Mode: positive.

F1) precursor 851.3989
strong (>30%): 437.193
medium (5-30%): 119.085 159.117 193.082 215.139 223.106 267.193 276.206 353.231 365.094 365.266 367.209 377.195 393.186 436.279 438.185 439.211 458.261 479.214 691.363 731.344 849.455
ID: Ion formula probably C48H60NaO12+. Another ion of the same compound would help confirm this. Retention 5.4 min.
Fragment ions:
479.214: C21H35O12+
393.186: C28H25O2+
367.209: C18H32NaO6+
365.266: C20H38NaO4+
365.094: C26H14NaO+
267.193: C14H28NaO3+
159.117: C12H15+

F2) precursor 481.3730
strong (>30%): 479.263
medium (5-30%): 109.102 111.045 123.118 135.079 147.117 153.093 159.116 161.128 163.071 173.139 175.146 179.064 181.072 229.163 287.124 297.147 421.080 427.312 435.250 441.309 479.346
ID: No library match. No confident formula. Small ions: 147.117 C11H15+, 109.102 C8H13+. Retention 6.2 min.

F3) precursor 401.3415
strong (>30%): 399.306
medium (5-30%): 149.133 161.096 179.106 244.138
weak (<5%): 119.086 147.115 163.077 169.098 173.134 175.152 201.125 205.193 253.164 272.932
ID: Ion formula probably C27H45O2+. Some main peaks are unassigned, so the spectrum may be mixed. Retention 6.7 min.

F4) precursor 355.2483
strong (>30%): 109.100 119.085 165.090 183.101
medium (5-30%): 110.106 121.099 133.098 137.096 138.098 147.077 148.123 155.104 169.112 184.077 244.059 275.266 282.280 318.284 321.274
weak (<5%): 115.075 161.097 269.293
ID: Ion formula probably C20H35O5+. Retention 7.0 min.
Fragment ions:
183.101: C10H15O3+
165.090: C10H13O2+
137.096: C9H13O+
115.075: C6H11O2+

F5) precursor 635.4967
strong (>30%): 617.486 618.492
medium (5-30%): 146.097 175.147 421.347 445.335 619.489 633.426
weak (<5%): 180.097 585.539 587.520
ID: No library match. Formula candidates: C35H68N2NaO6+, score 0.09. Losses from the precursor: H2O to 617.486. Small ions: 146.097 C10H12N+. Retention 10.8 min.

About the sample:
Sample origin: Atta texana
MS platform: maXis
Setting: fungus garden layer D
Material: fungus garden
Method: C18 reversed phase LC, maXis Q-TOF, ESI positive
Extract: dichloromethane-methanol (2:1)
Project: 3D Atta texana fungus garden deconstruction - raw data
